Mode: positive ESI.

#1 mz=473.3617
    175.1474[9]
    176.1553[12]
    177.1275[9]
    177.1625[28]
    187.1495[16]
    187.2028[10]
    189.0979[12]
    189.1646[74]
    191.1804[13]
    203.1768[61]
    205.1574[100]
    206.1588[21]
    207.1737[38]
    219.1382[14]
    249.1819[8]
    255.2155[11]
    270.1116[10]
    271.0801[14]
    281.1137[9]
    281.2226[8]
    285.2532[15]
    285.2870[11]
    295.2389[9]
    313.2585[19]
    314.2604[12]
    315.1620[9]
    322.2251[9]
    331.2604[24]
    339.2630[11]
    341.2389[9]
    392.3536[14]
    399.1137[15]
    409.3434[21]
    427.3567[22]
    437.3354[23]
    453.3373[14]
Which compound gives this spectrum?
C30H49O4+; most likely C30H48O4 as [M+H]+. No structure assigned. RT = 6.8 min

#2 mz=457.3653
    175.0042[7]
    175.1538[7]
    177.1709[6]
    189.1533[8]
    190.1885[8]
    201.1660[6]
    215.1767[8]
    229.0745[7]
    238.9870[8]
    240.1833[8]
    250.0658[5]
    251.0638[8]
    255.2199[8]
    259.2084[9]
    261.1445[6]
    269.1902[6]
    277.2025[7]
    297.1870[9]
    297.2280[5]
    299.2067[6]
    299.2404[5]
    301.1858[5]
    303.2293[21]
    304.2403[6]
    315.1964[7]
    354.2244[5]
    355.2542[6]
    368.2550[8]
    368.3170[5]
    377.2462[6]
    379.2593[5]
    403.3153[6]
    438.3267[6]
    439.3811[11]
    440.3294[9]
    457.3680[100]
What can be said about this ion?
The ion is C30H49O3+. A better scan would help confirm this. RT = 6.9 min

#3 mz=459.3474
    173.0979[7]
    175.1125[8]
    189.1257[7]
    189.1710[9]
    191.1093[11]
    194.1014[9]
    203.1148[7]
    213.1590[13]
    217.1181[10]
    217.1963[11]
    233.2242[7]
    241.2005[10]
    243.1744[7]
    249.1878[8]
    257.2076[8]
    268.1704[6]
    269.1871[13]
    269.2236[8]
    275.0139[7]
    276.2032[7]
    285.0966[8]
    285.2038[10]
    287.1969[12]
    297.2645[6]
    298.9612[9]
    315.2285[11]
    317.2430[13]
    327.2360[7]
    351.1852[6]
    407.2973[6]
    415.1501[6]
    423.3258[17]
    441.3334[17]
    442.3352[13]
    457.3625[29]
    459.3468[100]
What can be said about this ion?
Ion formula probably C29H47O4+. RT = 6.9 min

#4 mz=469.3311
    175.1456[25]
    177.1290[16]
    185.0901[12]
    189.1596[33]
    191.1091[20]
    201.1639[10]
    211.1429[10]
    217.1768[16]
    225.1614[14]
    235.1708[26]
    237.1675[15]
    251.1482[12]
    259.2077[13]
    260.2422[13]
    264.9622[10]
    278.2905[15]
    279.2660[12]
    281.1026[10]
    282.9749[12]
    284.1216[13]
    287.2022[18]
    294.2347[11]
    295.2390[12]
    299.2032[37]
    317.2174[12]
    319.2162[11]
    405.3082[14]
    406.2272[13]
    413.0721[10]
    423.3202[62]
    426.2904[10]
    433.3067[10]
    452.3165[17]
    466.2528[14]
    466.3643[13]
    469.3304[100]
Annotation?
Ion formula probably C30H45O4+. Some main peaks are unassigned, so the spectrum may be mixed. RT = 7.0 min

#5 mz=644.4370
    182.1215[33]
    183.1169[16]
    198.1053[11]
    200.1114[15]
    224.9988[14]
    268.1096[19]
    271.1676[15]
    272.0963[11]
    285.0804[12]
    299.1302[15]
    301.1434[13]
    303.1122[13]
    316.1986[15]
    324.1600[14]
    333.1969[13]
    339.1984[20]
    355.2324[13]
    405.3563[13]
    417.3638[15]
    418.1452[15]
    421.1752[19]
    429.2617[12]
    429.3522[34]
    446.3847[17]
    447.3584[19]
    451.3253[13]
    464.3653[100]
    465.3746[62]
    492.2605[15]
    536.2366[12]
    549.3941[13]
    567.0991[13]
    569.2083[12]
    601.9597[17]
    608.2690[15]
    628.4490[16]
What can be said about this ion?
Ion formula probably C34H62NO10+. RT = 7.0 min

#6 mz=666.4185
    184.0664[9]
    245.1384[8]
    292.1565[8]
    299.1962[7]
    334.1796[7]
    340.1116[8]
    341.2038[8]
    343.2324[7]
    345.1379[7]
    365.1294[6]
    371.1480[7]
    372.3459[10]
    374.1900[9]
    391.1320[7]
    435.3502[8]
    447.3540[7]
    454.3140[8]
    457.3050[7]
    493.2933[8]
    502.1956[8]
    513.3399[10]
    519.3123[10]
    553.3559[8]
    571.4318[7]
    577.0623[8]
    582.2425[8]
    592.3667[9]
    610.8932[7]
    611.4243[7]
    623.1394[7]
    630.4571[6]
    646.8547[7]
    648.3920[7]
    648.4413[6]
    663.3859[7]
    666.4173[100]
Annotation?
Ion formula probably C34H61NNaO10+. This ion alone may not settle the call. RT = 7.1 min

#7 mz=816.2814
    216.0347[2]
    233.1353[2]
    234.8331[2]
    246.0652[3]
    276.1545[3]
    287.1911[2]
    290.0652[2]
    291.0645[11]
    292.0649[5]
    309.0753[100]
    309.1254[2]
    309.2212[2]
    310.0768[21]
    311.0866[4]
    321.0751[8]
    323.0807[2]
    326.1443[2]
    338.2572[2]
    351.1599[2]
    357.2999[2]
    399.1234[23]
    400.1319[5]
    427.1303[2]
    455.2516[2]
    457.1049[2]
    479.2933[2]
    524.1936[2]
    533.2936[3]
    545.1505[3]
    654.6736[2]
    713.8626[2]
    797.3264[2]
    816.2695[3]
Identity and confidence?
Ion formula probably C50H42NO10+. RT = 7.1 min.
Structure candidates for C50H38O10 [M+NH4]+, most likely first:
  O=C(Cc1ccccc1)Oc1c(OC(=O)Cc2ccccc2)c(-c2ccc(O)cc2)c(OC(=O)Cc2ccccc2)c(OC(=O)Cc2ccccc2)c1-c1ccc(O)cc1, p=51%
  other, p=49%
Assigned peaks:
  291.0645 = C18H11O4+
  309.0753 = C18H13O5+
  321.0751 = C19H13O5+
  399.1234 = C25H19O5+
  400.1319 = C28H18NO2+

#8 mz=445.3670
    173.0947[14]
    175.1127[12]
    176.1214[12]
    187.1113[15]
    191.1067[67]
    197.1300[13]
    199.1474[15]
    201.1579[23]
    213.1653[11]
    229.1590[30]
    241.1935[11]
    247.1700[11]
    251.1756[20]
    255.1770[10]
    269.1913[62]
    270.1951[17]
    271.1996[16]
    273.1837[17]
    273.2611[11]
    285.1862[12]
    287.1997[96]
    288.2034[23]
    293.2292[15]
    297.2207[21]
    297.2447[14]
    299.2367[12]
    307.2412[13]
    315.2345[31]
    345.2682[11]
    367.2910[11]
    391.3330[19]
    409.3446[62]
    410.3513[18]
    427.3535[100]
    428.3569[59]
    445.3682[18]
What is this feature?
The ion is C29H49O3+. A better scan would help confirm this. RT = 7.2 min

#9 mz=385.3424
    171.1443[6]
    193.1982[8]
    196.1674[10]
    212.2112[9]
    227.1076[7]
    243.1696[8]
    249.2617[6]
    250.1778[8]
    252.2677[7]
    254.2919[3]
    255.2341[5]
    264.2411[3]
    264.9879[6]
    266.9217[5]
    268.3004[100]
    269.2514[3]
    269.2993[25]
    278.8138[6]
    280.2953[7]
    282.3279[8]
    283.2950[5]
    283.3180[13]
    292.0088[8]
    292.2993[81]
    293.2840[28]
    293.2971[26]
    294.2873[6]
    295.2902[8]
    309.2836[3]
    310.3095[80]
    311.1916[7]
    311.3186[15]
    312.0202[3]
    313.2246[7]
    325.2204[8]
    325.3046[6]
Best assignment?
Ion formula probably C22H45N2O3+. RT = 7.2 min.
Assigned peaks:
  243.1696 = C12H23N2O3+
  252.2677 = C17H34N+
  268.3004 = C18H38N+
  292.2993 = C20H38N+
  293.2840 = C20H37O+
  310.3095 = C20H40NO+

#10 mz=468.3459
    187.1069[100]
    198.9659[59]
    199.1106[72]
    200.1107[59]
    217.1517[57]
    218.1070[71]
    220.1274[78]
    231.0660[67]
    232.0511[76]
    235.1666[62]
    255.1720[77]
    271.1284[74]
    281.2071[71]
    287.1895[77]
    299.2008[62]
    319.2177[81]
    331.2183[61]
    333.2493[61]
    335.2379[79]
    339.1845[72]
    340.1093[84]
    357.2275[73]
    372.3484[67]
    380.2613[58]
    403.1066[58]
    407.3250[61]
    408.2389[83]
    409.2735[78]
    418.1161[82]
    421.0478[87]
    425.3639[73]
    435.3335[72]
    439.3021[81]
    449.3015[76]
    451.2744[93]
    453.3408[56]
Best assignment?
Ion formula probably C30H46NO3+. Some main peaks are unassigned, so the spectrum may be mixed. RT = 7.3 min

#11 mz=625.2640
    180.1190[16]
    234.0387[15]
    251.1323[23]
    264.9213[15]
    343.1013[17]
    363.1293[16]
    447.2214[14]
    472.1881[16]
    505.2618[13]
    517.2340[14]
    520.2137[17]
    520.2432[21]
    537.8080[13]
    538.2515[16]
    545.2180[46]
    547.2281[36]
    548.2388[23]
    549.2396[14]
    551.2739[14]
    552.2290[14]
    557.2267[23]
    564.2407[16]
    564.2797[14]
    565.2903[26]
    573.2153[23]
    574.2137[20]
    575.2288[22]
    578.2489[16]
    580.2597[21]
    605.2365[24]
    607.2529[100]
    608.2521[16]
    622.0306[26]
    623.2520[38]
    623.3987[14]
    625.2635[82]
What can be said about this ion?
Ion formula probably C35H37N4O7+. RT = 7.3 min.
Assigned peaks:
  234.0387 = C11H8NO5+
  363.1293 = C16H19N4O6+
  517.2340 = C30H33N2O6+
  520.2137 = C33H30NO5+
  520.2432 = C29H34N3O6+
  545.2180 = C33H29N4O4+
  547.2281 = C30H33N3O7+•
  548.2388 = C30H34N3O7+
  549.2396 = C34H33N2O5+
  557.2267 = C32H33N2O7+
  573.2153 = C34H29N4O5+
  575.2288 = C34H31N4O5+
  607.2529 = C35H35N4O6+
  625.2635 = precursor

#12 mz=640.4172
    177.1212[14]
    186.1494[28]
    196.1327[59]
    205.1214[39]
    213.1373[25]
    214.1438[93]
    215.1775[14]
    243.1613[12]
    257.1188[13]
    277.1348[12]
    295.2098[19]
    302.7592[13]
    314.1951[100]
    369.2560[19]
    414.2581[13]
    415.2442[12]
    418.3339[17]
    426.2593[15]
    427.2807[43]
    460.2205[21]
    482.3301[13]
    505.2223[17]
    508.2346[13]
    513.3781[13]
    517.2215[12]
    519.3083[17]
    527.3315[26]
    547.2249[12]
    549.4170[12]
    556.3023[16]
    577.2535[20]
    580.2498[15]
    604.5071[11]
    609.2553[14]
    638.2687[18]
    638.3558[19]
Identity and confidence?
Tentatively Enniatin B, CC(C)C1OC(=O)C(C(C)C)N(C)C(=O)C(C(C)C)OC(=O)C(C(C)C)N(C)C(=O)C(C(C)C)OC(=O)C(C(C)C)N(C)C1=O (C33H57N3O9, [M+H]+). Likely class: Peptidomimetics. RT = 7.4 min.
Structure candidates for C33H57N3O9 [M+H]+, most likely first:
  Enniatin B, CC(C)C1OC(=O)C(C(C)C)N(C)C(=O)C(C(C)C)OC(=O)C(C(C)C)N(C)C(=O)C(C(C)C)OC(=O)C(C(C)C)N(C)C1=O, p=62%
  Verticilide B1, CCCCCC1OC(=O)C(C)N(C)C(=O)C(CCCCC)OC(=O)C(C)N(C)C(=O)C(CCCCC)OC(=O)C(C)N(C)C1=O, p=6%
  CCCC1OC(=O)C(C(C)C)N(C)C(=O)C(CCC)OC(=O)C(C(C)C)N(C)C(=O)C(CCC)OC(=O)C(C(C)C)N(C)C1=O, p=4%
  other, p=28%
Assigned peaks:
  186.1494 = C10H20NO2+
  196.1327 = C11H18NO2+
  205.1214 = C13H17O2+
  214.1438 = C11H20NO3+
  243.1613 = C16H21NO+•
  257.1188 = C19H15N+•
  314.1951 = C16H28NO5+
  414.2581 = C20H36N3O6+
  415.2442 = C20H35N2O7+
  426.2593 = C21H36N3O6+
  427.2807 = C22H39N2O6+
  482.3301 = C23H48NO9+
  513.3781 = C29H53O7+
  527.3315 = C27H47N2O8+

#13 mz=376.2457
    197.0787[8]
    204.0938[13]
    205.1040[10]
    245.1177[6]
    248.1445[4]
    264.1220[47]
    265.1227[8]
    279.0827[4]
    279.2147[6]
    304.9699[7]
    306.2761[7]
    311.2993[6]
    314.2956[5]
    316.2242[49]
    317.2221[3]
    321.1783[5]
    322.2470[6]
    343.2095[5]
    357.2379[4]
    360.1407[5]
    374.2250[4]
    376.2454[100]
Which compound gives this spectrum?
Ion formula probably C20H35NNaO4+. A better scan would help confirm this. RT = 7.5 min

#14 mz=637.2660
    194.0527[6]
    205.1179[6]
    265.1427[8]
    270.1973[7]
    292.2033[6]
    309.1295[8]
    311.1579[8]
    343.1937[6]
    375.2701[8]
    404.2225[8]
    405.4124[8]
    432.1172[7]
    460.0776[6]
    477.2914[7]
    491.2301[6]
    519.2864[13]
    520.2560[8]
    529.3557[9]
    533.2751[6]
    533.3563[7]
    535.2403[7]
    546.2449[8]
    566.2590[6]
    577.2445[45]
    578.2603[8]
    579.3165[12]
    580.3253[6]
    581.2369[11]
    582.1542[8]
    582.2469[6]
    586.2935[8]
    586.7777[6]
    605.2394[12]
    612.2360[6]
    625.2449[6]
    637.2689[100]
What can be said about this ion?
Losses from the precursor: CH4O to 605.2394, C2H4O2 to 577.2445. RT = 7.5 min

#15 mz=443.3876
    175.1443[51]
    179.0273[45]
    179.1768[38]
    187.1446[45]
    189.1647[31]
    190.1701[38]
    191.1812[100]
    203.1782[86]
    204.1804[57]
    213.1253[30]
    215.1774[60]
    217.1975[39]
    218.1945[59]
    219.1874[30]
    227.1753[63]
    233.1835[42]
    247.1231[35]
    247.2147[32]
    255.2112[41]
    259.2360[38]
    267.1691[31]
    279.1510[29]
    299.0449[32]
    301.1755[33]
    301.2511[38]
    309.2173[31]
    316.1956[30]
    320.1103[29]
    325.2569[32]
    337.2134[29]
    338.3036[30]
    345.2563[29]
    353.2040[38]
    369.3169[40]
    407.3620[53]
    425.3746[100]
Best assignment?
The ion is C30H51O2+. RT = 7.6 min

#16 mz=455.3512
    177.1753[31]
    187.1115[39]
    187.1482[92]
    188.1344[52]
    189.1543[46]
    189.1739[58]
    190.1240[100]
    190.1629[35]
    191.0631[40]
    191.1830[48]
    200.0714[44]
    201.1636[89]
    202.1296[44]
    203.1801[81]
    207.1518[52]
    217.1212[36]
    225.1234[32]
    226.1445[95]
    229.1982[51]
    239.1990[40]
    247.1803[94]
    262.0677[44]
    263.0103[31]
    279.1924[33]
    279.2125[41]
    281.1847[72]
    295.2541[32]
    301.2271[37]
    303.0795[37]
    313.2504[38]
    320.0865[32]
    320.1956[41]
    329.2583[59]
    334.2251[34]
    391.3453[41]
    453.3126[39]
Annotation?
Ion formula probably C30H47O3+. Some main peaks are unassigned, so the spectrum may be mixed. RT = 7.6 min

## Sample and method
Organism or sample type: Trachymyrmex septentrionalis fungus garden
Instrument: maXis
Study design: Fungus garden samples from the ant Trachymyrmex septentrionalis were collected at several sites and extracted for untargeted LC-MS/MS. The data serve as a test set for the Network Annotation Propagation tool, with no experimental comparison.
Extract: dichloromethane/methanol
Method: C18 reversed phase, ESI, maXis Q-TOF
Material: fungus garden
Study: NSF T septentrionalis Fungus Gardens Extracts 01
